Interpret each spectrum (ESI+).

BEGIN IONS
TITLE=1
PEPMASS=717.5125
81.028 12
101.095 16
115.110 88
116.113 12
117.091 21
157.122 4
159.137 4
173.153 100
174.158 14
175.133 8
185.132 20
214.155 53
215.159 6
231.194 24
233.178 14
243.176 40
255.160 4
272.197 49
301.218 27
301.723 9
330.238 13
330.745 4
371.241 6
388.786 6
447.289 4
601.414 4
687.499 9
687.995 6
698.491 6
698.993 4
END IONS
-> Low-mass fragments fit 173.153 C10H21O2+, 117.091 C6H13O2+. No confident formula. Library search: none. It comes off at 8.9 min.

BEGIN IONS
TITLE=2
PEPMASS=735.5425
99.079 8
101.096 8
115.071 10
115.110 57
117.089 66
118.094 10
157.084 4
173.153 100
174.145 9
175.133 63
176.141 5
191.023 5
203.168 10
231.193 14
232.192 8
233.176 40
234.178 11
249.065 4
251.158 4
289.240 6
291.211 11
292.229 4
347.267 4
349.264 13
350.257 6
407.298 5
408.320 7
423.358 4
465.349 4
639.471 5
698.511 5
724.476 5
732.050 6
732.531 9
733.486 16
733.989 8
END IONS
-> Low-mass fragments fit 173.153 C10H21O2+, 101.096 C6H13O+. No confident formula. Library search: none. It comes off at 9.1 min.

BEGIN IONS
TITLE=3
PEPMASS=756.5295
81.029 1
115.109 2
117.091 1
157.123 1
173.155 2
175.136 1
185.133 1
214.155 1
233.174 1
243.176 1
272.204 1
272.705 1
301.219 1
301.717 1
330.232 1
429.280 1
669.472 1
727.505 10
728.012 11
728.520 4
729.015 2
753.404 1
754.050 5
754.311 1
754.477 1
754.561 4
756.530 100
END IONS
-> Low-mass fragments fit 157.123 C9H17O2+, 117.091 C6H13O2+. No confident formula. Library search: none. It comes off at 9.2 min.
